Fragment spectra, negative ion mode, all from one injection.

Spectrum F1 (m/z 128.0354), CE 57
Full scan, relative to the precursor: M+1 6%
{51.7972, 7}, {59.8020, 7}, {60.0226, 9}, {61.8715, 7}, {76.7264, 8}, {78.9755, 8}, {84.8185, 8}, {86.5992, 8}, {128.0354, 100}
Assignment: The ion is C5H6NO3-. This scan alone may not settle the call. Elutes at 1.1 min.

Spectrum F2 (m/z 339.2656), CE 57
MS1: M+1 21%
{183.0126, 3}, {196.1703, 2}, {214.1813, 100} (C12H24NO2-), {240.1605, 34} (C13H22NO3- (C6H13N lost)), {339.2654, 99} (C19H35N2O3- (precursor))
Assignment: Likely CUDA (internal standard), O=C(O)CCCCCCCCCCCNC(=O)NC1CCCCC1 or a close isomer (C19H36N2O3, [M-H]-). (p = 0.75). Elutes at 1.1 min.
Candidates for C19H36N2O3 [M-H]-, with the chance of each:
  CUDA (internal standard), O=C(O)CCCCCCCCCCCNC(=O)NC1CCCCC1 0.75
  something else 0.25

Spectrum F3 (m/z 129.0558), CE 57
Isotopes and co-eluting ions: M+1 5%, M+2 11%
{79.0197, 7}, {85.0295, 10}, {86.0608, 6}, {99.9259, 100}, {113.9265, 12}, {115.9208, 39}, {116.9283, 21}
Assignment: Tentative composition C6H9O3-. Some main peaks are unassigned, so the spectrum may be mixed. Elutes at 1.1 min.

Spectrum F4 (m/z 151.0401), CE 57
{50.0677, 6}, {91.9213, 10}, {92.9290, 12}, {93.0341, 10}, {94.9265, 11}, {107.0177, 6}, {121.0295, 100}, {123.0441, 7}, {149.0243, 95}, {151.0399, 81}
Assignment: C8H7O3-; most likely C8H8O3 as [M-H]-. No structure assigned. Elutes at 1.1 min.

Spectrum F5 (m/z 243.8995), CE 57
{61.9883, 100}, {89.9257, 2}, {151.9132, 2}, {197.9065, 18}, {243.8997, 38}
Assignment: Likely inorganic or metal-containing ion. This scan alone may not settle the call. (p = 0.78). Elutes at 1.2 min.

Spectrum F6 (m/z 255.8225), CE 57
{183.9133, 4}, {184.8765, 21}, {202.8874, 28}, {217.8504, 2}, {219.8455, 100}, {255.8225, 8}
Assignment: Likely inorganic or metal-containing ion. (p = 0.80). Elutes at 1.2 min.

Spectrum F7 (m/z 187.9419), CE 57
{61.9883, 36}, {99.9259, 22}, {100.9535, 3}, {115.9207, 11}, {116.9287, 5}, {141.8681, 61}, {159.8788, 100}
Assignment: Likely inorganic or metal-containing ion. (p = 0.80) The spectrum may be mixed. Elutes at 1.2 min.

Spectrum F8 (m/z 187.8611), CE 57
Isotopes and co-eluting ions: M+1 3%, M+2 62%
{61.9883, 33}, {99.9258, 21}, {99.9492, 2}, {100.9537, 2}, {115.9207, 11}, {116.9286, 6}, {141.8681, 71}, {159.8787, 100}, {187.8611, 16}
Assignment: Likely inorganic or metal-containing ion. (p = 0.80). Elutes at 1.2 min.

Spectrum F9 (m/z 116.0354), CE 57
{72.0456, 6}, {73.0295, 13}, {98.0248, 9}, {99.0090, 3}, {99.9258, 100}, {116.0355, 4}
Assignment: The ion is C4H6NO3-. This scan alone may not settle the call. Some main peaks are unassigned, so the spectrum may be mixed. The spectrum may be mixed. Elutes at 1.2 min.

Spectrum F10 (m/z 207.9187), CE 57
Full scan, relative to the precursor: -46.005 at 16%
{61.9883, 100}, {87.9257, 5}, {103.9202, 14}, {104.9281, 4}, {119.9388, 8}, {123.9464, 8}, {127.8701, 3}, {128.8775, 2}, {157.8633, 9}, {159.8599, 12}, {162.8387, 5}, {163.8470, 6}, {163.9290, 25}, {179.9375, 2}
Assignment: Likely inorganic or metal-containing ion. (p = 0.80). Elutes at 1.2 min.

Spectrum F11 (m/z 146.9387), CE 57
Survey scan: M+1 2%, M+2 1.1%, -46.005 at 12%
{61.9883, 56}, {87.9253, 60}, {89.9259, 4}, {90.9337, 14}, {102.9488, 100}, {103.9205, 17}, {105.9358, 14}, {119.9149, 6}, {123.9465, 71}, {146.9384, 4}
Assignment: Likely inorganic or metal-containing ion. (p = 0.80). Elutes at 1.2 min.

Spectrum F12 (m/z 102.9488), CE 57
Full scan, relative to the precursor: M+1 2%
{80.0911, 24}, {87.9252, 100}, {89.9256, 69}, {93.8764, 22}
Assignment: Likely inorganic or metal-containing ion. (p = 0.80). Elutes at 1.2 min.

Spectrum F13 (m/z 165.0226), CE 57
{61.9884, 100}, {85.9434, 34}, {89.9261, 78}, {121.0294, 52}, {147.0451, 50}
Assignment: Likely inorganic or metal-containing ion. This scan alone may not settle the call. (p = 0.78) The spectrum may be mixed. Elutes at 1.2 min.

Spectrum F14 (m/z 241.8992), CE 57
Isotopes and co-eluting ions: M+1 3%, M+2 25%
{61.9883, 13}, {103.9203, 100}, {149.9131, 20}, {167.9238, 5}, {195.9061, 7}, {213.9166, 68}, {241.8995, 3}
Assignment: Likely inorganic or metal-containing ion. (p = 0.80). Elutes at 1.2 min.

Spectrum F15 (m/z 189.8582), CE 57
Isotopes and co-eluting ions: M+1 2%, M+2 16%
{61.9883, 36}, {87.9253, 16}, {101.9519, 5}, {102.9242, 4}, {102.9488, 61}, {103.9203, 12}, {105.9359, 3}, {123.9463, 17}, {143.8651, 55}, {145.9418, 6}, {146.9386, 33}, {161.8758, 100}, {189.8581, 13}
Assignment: Likely inorganic or metal-containing ion. (p = 0.80). Elutes at 1.2 min.

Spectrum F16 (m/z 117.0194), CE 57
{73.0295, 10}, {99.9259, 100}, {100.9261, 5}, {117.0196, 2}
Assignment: The ion is C4H5O4-. The spectrum may be mixed. Elutes at 1.3 min.

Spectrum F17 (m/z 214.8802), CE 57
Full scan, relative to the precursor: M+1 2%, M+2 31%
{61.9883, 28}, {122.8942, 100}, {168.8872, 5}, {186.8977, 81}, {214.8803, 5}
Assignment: Likely inorganic or metal-containing ion. (p = 0.80). Elutes at 1.3 min.

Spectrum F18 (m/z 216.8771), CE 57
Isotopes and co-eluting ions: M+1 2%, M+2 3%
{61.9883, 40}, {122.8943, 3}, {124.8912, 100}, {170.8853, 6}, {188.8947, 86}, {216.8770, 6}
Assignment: Likely inorganic or metal-containing ion. (p = 0.80). Elutes at 1.3 min.

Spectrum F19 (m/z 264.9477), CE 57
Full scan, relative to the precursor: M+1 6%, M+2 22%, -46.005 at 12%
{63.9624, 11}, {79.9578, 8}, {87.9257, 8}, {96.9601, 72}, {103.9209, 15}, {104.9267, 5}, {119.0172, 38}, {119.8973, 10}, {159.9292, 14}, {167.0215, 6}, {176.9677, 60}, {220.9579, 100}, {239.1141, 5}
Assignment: Likely inorganic or metal-containing ion. (p = 0.65). Elutes at 1.3 min.

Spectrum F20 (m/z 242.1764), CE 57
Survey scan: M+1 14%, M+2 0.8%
{61.9883, 3}, {103.9203, 20}, {122.8943, 1}, {149.9133, 3}, {167.9239, 1}, {181.1599, 14} (C12H21O- (CH3NO2 lost)), {198.1865, 1}, {213.9166, 11}, {224.1658, 3} (C13H22NO2- (H2O lost)), {225.1498, 15} (C13H21O3- (NH3 lost)), {242.1763, 100} (C13H24NO3- (precursor))
Assignment: The ion is C13H24NO3-. (p = 1.00). Elutes at 1.3 min.

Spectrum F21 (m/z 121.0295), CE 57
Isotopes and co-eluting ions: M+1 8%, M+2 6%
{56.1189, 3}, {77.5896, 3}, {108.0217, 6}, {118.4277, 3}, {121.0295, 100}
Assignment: The ion is C7H5O2-. This scan alone may not settle the call. Elutes at 1.4 min.

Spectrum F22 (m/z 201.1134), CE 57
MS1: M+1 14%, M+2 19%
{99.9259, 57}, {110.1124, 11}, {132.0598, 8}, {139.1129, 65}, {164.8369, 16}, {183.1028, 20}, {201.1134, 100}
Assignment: The ion is C10H17O4-. This scan alone may not settle the call. Elutes at 1.4 min.

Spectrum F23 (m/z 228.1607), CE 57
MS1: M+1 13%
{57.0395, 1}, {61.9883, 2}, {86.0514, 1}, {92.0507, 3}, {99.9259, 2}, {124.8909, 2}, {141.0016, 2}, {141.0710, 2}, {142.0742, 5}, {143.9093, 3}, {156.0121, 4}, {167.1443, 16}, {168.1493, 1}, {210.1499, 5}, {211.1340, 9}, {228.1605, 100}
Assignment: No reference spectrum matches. Formula: undetermined. Neutral losses: NH3 to 211.1340, H2O to 210.1499. Elutes at 1.4 min.

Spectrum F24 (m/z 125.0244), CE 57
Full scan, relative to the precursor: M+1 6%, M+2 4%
{81.0346, 100} (C5H5O- (CO2 lost)), {83.0138, 6} (C4H3O2- (C2H2O lost)), {96.9601, 7}, {125.0244, 6} (C6H5O3- (precursor))
Assignment: C6H5O3-; most likely C6H6O3 as [M-H]-. No structure assigned. (p = 0.87). Elutes at 1.4 min.
Candidates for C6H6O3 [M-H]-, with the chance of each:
  4-Hydroxy-6-methyl-2-pyrone, Cc1cc(O)cc(=O)o1 0.11
  5-Methyl-2-furancarboxylic acid, Cc1ccc(C(=O)O)o1 0.03
  something else 0.86

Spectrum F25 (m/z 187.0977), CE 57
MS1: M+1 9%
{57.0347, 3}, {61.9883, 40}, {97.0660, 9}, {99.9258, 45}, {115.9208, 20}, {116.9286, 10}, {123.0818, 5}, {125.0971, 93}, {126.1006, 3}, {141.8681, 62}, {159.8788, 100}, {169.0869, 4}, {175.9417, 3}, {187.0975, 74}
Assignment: Tentative composition C9H15O4-. Some main peaks are unassigned, so the spectrum may be mixed. Elutes at 1.4 min.

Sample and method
Organism listed for the study: Eggerthella lenta
Acquired on: Thermo Q Exactive HF hybrid Orbitrap
Sample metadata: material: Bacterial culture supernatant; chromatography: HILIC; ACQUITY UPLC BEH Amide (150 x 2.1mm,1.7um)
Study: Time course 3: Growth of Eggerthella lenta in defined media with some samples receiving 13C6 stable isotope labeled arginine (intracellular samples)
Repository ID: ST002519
